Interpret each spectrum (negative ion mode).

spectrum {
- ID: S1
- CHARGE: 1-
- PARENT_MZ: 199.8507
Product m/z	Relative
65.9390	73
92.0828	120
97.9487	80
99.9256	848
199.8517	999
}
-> Reads as inorganic or metal-containing ion. Elutes at 13.4 min. Energy setting: 40.

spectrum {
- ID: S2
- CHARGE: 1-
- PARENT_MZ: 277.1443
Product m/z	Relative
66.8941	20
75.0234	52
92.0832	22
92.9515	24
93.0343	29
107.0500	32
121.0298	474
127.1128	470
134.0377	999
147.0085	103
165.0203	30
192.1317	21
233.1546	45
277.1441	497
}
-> Tentatively MEHP, CCCCC(CC)COC(=O)c1ccccc1C(=O)O (C16H22O4, [M-H]-). Class: Benzene and substituted derivatives. Elutes at 13.6 min. Energy setting: 40.
Ranked candidates for C16H22O4 [M-H]-: 50% MEHP, CCCCC(CC)COC(=O)c1ccccc1C(=O)O; 11% Octyl hydrogen phthalate, CCCCCCCCOC(=O)c1ccccc1C(=O)O; 39% something else
Annotated peaks: 121.0298 C7H5O2- loss of C9H16O2; 127.1128 C8H15O- loss of C8H6O3; 134.0377 C8H6O2-•; 233.1546 C15H21O2- loss of CO2; 277.1441 C16H21O4- precursor

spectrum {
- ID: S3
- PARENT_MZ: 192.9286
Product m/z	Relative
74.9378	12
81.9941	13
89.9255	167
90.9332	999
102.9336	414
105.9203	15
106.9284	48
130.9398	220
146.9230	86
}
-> Reads as inorganic or metal-containing ion. Elutes at 13.5 min. Energy setting: 40.

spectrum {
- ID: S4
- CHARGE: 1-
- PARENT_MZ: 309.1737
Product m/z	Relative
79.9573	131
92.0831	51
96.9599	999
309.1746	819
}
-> Likely C12-ae1s (tentative), CCCCCCCCCCCCOCCOS(=O)(=O)O or a close isomer (C14H30O5S, [M-H]-). Class: Organic sulfuric acids and derivatives. A better scan would help confirm this. Elutes at 13.5 min. Energy setting: 40.
Ranked candidates for C14H30O5S [M-H]-: 76% C12-ae1s (tentative), CCCCCCCCCCCCOCCOS(=O)(=O)O; 24% something else
Annotated peaks: 96.9599 HO4S-; 309.1746 C14H29O5S- precursor

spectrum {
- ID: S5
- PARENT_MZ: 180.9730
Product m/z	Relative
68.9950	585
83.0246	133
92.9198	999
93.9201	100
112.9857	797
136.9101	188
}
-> The ion is C3HF3NaO4-. Class: Carboxylic acids and derivatives. Another ion of the same compound would help confirm this. Elutes at 13.4 min. Energy setting: 40.
Annotated peaks: 68.9950 CF3- loss of C2HNaO4; 112.9857 C2F3O2- loss of CHNaO2

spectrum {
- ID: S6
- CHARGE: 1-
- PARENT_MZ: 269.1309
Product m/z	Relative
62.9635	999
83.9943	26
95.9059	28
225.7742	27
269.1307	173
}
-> Ion C14H22O3P-, likely [M-H]- of C14H23O3P; structure open. Class: Benzene and substituted derivatives. Elutes at 13.3 min. Energy setting: 40.

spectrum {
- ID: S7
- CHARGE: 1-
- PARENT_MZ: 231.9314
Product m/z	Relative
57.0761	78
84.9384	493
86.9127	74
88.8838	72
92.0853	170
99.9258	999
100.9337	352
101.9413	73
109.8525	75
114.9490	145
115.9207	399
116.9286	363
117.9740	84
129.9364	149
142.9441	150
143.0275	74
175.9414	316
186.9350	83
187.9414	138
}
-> Reads as inorganic or metal-containing ion. Elutes at 13.5 min. Energy setting: 40.

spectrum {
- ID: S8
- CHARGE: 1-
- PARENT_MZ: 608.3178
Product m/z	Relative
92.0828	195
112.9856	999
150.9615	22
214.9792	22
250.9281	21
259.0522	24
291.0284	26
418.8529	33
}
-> Ion formula probably C26H52NNaO11P-. Another ion of the same compound would help confirm this. Elutes at 13.6 min. Energy setting: 40.
Annotated peaks: 112.9856 C2H2NaO4-

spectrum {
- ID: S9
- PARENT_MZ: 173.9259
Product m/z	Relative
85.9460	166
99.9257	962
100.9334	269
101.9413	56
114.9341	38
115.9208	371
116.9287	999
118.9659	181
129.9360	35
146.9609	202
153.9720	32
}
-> Reads as inorganic or metal-containing ion. Elutes at 13.5 min. Energy setting: 40.

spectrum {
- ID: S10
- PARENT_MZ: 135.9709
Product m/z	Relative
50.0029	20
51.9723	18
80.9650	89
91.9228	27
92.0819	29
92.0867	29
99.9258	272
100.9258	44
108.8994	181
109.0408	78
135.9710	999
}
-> Ion C2H2NO4S-, likely [M-H]- of C2H3NO4S; structure open. Elutes at 13.3 min. Energy setting: 40.

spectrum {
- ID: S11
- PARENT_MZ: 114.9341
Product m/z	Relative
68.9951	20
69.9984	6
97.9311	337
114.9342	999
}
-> Reads as inorganic or metal-containing ion. A better scan would help confirm this. Elutes at 13.4 min. Energy setting: 40.

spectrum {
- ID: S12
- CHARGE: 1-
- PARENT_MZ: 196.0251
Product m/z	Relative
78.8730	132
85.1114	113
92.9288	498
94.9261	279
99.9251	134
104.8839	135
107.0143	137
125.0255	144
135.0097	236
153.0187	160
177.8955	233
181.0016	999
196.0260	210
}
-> The ion is C8H6NO5-. A better scan would help confirm this. Elutes at 13.6 min. Energy setting: 40.

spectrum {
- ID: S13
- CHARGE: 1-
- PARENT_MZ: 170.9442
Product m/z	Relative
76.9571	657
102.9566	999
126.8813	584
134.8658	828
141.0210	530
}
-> Reads as inorganic or metal-containing ion. Elutes at 13.5 min. Energy setting: 40.

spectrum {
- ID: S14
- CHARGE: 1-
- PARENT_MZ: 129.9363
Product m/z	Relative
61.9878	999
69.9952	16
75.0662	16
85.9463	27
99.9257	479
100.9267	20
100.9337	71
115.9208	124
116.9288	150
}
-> Reads as inorganic or metal-containing ion. Elutes at 13.6 min. Energy setting: 40.

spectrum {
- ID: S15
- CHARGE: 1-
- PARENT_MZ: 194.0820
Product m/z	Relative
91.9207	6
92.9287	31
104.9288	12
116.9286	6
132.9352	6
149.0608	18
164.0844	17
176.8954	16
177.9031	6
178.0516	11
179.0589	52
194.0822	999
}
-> Ion C10H12NO3-, likely [M-H]- of C10H13NO3; structure open. Elutes at 13.3 min. Energy setting: 40.

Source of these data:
Organism or sample type: Canis lupus familiaris
Instrument: Thermo Q Exactive Orbitrap
Sample: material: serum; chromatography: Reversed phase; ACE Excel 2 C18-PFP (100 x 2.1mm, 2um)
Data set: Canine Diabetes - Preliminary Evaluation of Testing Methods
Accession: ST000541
